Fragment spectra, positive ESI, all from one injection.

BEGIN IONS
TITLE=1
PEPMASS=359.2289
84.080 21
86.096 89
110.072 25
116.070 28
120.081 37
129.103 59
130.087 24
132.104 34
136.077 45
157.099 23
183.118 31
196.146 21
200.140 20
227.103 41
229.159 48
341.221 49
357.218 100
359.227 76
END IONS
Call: C16H31N4O5+; most likely C16H30N4O5 as [M+H]+. No structure assigned. A better scan would help confirm this. It comes off at 2.2 min.
Peak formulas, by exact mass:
- m/z 359.227 precursor
- m/z 341.221 C16H29N4O4+ (H2O lost)
- m/z 227.103 C10H15N2O4+
- m/z 200.140 C9H18N3O2+
- m/z 196.146 C10H18N3O+
- m/z 183.118 C14H15+
- m/z 157.099 C7H13N2O2+
- m/z 136.077 C8H10NO+
- m/z 130.087 C6H12NO2+
- m/z 129.103 C6H13N2O+
- m/z 120.081 C8H10N+
- m/z 110.072 C5H8N3+
- m/z 86.096 C5H12N+
- m/z 84.080 C5H10N+

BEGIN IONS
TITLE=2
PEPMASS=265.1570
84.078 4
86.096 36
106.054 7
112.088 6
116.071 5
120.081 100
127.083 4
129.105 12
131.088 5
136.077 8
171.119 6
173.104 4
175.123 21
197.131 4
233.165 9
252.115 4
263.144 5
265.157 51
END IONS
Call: [M+H]+ of C14H20N2O3; probably Phenylalanylvaline, CC(C)C(NC(=O)C(N)Cc1ccccc1)C(=O)O or a near isomer. It comes off at 2.1 min.
Ranked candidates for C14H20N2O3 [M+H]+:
- Phenylalanylvaline, CC(C)C(NC(=O)C(N)Cc1ccccc1)C(=O)O (0.82)
- none of these (0.18)
Peak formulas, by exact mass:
- m/z 265.157 precursor
- m/z 175.123 C11H15N2+ (C3H6O3 lost)
- m/z 171.119 C13H15+ (CH6N2O3 lost)
- m/z 136.077 C8H10NO+
- m/z 120.081 C8H10N+
- m/z 116.071 C5H10NO2+
- m/z 86.096 C5H12N+

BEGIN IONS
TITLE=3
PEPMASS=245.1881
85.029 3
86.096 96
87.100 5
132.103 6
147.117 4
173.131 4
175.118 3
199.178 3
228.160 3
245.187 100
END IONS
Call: [M+H]+ of C12H24N2O3; probably H-Ile-Leu-OH, CCC(C)C(N)C(=O)NC(CC(C)C)C(=O)O or a near isomer. It comes off at 2.2 min.
Ranked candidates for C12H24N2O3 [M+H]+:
- Leucylleucine, CC(C)CC(N)C(=O)NC(CC(C)C)C(=O)O (0.30)
- H-Leu-Ile-OH, CCC(C)C(NC(=O)C(N)CC(C)C)C(=O)O (0.08)
- H-Ile-Leu-OH, CCC(C)C(N)C(=O)NC(CC(C)C)C(=O)O (0.06)
- Isoleucylisoleucine, CCC(C)C(N)C(=O)NC(C(=O)O)C(C)CC (0.04)
- none of these (0.52)
Peak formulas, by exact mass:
- m/z 245.187 precursor
- m/z 147.117 C11H15+ (CH10N2O3 lost)
- m/z 132.103 C6H14NO2+
- m/z 86.096 C5H12N+

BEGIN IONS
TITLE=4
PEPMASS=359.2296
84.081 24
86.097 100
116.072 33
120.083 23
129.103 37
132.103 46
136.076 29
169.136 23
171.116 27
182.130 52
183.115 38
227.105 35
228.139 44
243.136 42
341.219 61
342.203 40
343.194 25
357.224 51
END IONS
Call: Neutral losses: NH3 to 342.203, H2O to 341.219. Candidate ion formulas, none certain: C16H31N4O5+ (86% of fragment height). Top candidate: [M+H]+ of C16H30N4O5. Assuming C16H31N4O5+: fragments: 342.203 C16H28N3O5+, 341.219 C16H29N4O4+, 243.136 C11H19N2O4+, 228.139 C15H18NO+, 227.105 C10H15N2O4+, 183.115 C9H15N2O2+, 182.130 C9H16N3O+, 171.116 C13H15+, 169.136 C9H17N2O+, 136.076 C8H10NO+, 132.103 C6H14NO2+, 129.103 C6H13N2O+, 120.083 C8H10N+, 116.072 C5H10NO2+, 86.097 C5H12N+, 84.081 C5H10N+. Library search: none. It comes off at 2.2 min.

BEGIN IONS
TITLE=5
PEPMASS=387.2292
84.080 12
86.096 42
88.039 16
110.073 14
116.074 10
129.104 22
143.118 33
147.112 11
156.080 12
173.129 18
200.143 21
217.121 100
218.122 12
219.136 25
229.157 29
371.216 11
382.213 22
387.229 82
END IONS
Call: Small ions: 88.039 C3H6NO2+, 86.096 C5H12N+, 84.080 C5H10N+. Possible markers: 86.096 (leucine or isoleucine immonium). Candidate ion formulas, none certain: C22H31N2O4+ (80% of fragment height). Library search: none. It comes off at 2.1 min.

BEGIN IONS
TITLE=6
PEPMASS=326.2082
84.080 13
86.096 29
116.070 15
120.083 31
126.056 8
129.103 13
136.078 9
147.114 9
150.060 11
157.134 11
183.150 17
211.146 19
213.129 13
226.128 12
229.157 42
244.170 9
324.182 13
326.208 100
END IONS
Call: C16H28N3O4+; most likely C16H27N3O4 as [M+H]+. No structure assigned. A better scan would help confirm this. It comes off at 2.2 min.
Ranked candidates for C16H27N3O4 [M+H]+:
- Pro-Pro-Ile, CCC(C)C(NC(=O)C1CCCN1C(=O)C1CCCN1)C(=O)O (0.07)
- Pro-Ile-Pro, CCC(C)C(NC(=O)C1CCCN1)C(=O)N1CCCC1C(=O)O (0.03)
- none of these (0.90)
Peak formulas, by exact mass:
- m/z 326.208 precursor
- m/z 229.157 C11H21N2O3+ (C5H7NO lost)
- m/z 213.129 C15H17O+
- m/z 211.146 C11H19N2O2+
- m/z 183.150 C10H19N2O+
- m/z 157.134 C8H17N2O+
- m/z 147.114 C6H15N2O2+
- m/z 136.078 C8H10NO+
- m/z 129.103 C6H13N2O+
- m/z 126.056 C6H8NO2+
- m/z 120.083 C8H10N+
- m/z 116.070 C5H10NO2+
- m/z 86.096 C5H12N+
- m/z 84.080 C5H10N+

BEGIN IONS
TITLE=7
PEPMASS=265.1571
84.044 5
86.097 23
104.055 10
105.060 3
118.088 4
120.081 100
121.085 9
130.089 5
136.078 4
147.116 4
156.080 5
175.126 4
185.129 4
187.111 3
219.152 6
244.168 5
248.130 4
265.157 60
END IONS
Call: [M+H]+ of C14H20N2O3; probably Phenylalanylvaline, CC(C)C(NC(=O)C(N)Cc1ccccc1)C(=O)O or a near isomer. It comes off at 2.1 min.
Ranked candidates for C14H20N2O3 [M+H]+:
- Phenylalanylvaline, CC(C)C(NC(=O)C(N)Cc1ccccc1)C(=O)O (0.87)
- none of these (0.13)
Peak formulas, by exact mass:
- m/z 265.157 precursor
- m/z 248.130 C14H18NO3+ (NH3 lost)
- m/z 219.152 C13H19N2O+ (CH2O2 lost)
- m/z 185.129 C9H17N2O2+ (C5H4O lost)
- m/z 136.078 C8H10NO+
- m/z 120.081 C8H10N+
- m/z 86.097 C5H12N+
- m/z 84.044 C4H6NO+

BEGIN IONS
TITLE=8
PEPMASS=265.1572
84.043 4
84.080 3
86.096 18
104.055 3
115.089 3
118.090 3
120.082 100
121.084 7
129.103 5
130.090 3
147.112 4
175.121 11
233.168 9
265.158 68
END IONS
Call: [M+H]+ of C14H20N2O3; probably Phenylalanylvaline, CC(C)C(NC(=O)C(N)Cc1ccccc1)C(=O)O or a near isomer. Likely class: Carboxylic acids and derivatives. It comes off at 2.1 min.
Ranked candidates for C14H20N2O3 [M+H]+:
- Phenylalanylvaline, CC(C)C(NC(=O)C(N)Cc1ccccc1)C(=O)O (0.87)
- none of these (0.13)
Peak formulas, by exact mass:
- m/z 265.158 precursor
- m/z 147.112 C6H15N2O2+
- m/z 129.103 C6H13N2O+
- m/z 120.082 C8H10N+
- m/z 86.096 C5H12N+

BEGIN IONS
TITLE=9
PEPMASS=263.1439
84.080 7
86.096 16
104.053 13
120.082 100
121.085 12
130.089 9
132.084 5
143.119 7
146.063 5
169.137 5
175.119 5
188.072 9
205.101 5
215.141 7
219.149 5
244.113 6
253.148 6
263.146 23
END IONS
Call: C11H23N2O3S+; most likely C11H22N2O3S as [M+H]+. No structure assigned. A better scan would help confirm this. It comes off at 2.1 min.
Ranked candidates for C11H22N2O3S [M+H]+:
- H-Ile-Met-OH, CCC(C)C(N)C(=O)NC(CCSC)C(=O)O (0.07)
- Leu-met, CSCCC(NC(=O)C(N)CC(C)C)C(=O)O (0.03)
- none of these (0.90)
Peak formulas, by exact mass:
- m/z 263.146 precursor
- m/z 215.141 C10H19N2O3+ (CH4S lost)
- m/z 205.101 C8H17N2O2S+ (C3H6O lost)
- m/z 146.063 C6H12NOS+
- m/z 143.119 C7H15N2O+
- m/z 132.084 C6H14NS+
- m/z 120.082 C8H10N+
- m/z 104.053 C4H10NS+
- m/z 86.096 C5H12N+
- m/z 84.080 C5H10N+

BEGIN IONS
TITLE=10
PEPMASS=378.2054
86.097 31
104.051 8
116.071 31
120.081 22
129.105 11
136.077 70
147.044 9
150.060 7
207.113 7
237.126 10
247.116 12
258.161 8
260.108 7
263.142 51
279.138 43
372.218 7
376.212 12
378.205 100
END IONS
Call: [M+H]+ of C19H27N3O5; a weak lead is Tyr-Val-Pro, CC(C)C(NC(=O)C(N)Cc1ccc(O)cc1)C(=O)N1CCCC1C(=O)O or something close to it. Likely class: Carboxylic acids and derivatives. It comes off at 2.1 min.
Ranked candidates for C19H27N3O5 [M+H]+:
- Tyr-Val-Pro, CC(C)C(NC(=O)C(N)Cc1ccc(O)cc1)C(=O)N1CCCC1C(=O)O (0.10)
- Val-Tyr-Pro, CC(C)C(N)C(=O)NC(Cc1ccc(O)cc1)C(=O)N1CCCC1C(=O)O (0.08)
- none of these (0.82)
Peak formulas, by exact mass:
- m/z 378.205 precursor
- m/z 263.142 C14H19N2O3+
- m/z 260.108 C18H14NO+
- m/z 258.161 C15H20N3O+
- m/z 207.113 C11H15N2O2+
- m/z 147.044 C9H7O2+
- m/z 136.077 C8H10NO+
- m/z 120.081 C8H10N+
- m/z 116.071 C5H10NO2+
- m/z 104.051 C7H6N+
- m/z 86.097 C5H12N+

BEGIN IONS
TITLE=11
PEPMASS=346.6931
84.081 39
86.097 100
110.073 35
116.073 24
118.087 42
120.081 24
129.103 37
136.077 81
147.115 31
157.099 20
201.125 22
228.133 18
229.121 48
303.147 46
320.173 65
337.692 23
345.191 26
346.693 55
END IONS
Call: Small ions: 118.087 C5H12NO2+, 116.073 C5H10NO2+, 86.097 C5H12N+, 84.081 C5H10N+. Possible markers: 86.097 (leucine or isoleucine immonium), 84.081 (lysine or pipecolate immonium). No formula scored well. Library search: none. It comes off at 2.1 min.

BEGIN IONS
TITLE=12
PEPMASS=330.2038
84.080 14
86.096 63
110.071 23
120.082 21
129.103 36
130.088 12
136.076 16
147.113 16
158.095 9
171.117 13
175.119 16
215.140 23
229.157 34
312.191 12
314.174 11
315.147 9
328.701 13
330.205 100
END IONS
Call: C15H28N3O5+; most likely C15H27N3O5 as [M+H]+. No structure assigned. A better scan would help confirm this. It comes off at 2.1 min.
Ranked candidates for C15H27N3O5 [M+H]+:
- Thr-Ile-Pro, CCC(C)C(NC(=O)C(N)C(C)O)C(=O)N1CCCC1C(=O)O (0.06)
- Thr-Leu-Pro, CC(C)CC(NC(=O)C(N)C(C)O)C(=O)N1CCCC1C(=O)O (0.04)
- Ile-Thr-Pro, CCC(C)C(N)C(=O)NC(C(=O)N1CCCC1C(=O)O)C(C)O (0.04)
- Leu-Thr-Pro, CC(C)CC(N)C(=O)NC(C(=O)N1CCCC1C(=O)O)C(C)O (0.03)
- none of these (0.83)
Peak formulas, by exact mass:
- m/z 330.205 precursor
- m/z 314.174 C14H24N3O5+ (CH4 lost)
- m/z 312.191 C15H26N3O4+ (H2O lost)
- m/z 229.157 C11H21N2O3+
- m/z 215.140 C10H19N2O3+
- m/z 171.117 C13H15+
- m/z 158.095 C11H12N+
- m/z 147.113 C6H15N2O2+
- m/z 136.076 C8H10NO+
- m/z 130.088 C6H12NO2+
- m/z 129.103 C6H13N2O+
- m/z 120.082 C8H10N+
- m/z 110.071 C5H8N3+
- m/z 86.096 C5H12N+
- m/z 84.080 C5H10N+

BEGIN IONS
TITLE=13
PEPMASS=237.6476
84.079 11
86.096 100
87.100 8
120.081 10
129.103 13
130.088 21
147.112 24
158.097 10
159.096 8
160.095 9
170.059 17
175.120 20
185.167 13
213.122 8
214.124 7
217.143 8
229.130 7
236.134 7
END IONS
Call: No formula scored well. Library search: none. It comes off at 2.2 min.

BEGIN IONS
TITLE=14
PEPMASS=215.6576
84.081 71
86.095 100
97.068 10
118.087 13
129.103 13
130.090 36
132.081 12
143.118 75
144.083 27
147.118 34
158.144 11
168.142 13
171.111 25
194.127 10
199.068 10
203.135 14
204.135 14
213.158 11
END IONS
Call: No formula scored well. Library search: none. It comes off at 2.1 min.

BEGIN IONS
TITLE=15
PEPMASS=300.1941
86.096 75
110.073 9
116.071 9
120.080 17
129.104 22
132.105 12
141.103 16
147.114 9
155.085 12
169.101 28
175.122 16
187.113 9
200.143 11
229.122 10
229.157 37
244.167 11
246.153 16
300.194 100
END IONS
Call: C14H26N3O4+; most likely C14H25N3O4 as [M+H]+. No structure assigned. A better scan would help confirm this. It comes off at 2.1 min.
Ranked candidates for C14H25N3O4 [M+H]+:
- Ala-Pro-Ile, CCC(C)C(NC(=O)C1CCCN1C(=O)C(C)N)C(=O)O (0.25)
- Ala-Pro-Leu, CC(C)CC(NC(=O)C1CCCN1C(=O)C(C)N)C(=O)O (0.11)
- Pro-Ala-Ile, CCC(C)C(NC(=O)C(C)NC(=O)C1CCCN1)C(=O)O (0.05)
- none of these (0.59)
Peak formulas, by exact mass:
- m/z 300.194 precursor
- m/z 244.167 C11H22N3O3+ (C3H4O lost)
- m/z 229.157 C11H21N2O3+ (C3H5NO lost)
- m/z 187.113 C13H15O+
- m/z 175.122 C11H15N2+
- m/z 169.101 C13H13+
- m/z 155.085 C12H11+
- m/z 147.114 C6H15N2O2+
- m/z 141.103 C7H13N2O+
- m/z 129.104 C6H13N2O+
- m/z 120.080 C8H10N+
- m/z 116.071 C5H10NO2+
- m/z 110.073 C5H8N3+
- m/z 86.096 C5H12N+

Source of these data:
Species: Mus musculus
MS platform: maXis
Study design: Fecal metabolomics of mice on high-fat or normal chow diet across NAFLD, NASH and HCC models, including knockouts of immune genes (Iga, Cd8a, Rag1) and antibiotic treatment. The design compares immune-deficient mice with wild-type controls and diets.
Run details: material: feces; genotype: Cd8a knockout; health: obese, CD8KO; treatment: high-fat diet; time: 11 months; strain: C57Bl/6; antibiotics: none; method: reverse phase C18, ESI positive, maXis Impact HD; extract: ethanol-water (9:1)
Project: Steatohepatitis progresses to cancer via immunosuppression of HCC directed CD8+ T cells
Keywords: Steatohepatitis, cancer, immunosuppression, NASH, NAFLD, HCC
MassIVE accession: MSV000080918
